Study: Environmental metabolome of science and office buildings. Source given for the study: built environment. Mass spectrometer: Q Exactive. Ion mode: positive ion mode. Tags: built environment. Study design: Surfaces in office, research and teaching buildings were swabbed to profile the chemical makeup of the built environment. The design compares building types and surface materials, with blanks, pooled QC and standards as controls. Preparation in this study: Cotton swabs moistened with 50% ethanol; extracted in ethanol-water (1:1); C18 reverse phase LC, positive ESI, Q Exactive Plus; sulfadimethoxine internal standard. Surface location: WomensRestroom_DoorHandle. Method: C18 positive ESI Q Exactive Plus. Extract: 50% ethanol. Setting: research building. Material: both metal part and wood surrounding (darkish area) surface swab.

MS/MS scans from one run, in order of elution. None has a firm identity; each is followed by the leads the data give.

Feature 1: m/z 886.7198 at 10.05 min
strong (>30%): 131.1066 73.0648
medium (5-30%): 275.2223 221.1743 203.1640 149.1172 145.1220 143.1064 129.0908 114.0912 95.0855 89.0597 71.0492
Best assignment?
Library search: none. No formula scored well. Fragments with one fitting formula: 149.1172 C7H17O3+, 145.1220 C8H17O2+, 143.1064 C8H15O2+, 131.1066 C7H15O2+, 129.0908 C7H13O2+, 114.0912 C6H12NO+, 95.0855 C7H11+, 89.0597 C4H9O2+, 73.0648 C4H9O+, 71.0492 C4H7O+.

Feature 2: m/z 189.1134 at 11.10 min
strong (>30%): 149.0819 [C7H9N4+ (loss of C3H4)] 148.0866 [C8H10N3+ (loss of C2H3N)] 107.0603 [C6H7N2+ (loss of C4H6N2)] 67.0291 [C3H3N2+]
medium (5-30%): 189.1133 [C10H13N4+ precursor] 173.0818 [C9H9N4+ (loss of CH4)] 163.0976 [C8H11N4+ (loss of C2H2)] 150.0890 149.0233 122.0711 [C6H8N3+ (loss of C4H5N)] 108.0559 [C5H6N3+ (loss of C5H7N)] 80.0494 [C5H6N+]
weak (<5%): 150.1022 [C8H12N3+ (loss of C2HN)] 124.0869 [C6H10N3+ (loss of C4H3N)] 110.0713 [C5H8N3+ (loss of C5H5N)] 85.0396 66.0339 [C4H4N+]
Best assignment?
The ion is C10H13N4+. This scan alone may not settle the call. Confidence 0.92.

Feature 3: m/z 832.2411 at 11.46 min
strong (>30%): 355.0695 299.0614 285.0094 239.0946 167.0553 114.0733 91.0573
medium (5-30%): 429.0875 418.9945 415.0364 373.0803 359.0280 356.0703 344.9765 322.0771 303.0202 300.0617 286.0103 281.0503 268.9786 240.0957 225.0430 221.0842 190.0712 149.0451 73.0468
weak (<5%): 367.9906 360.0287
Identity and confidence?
Likely siloxane background ion. Confidence 0.95.

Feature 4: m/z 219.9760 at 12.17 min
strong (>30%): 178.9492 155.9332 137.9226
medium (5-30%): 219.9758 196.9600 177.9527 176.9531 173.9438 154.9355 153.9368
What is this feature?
Likely inorganic or metal-containing ion. Confidence 0.80.
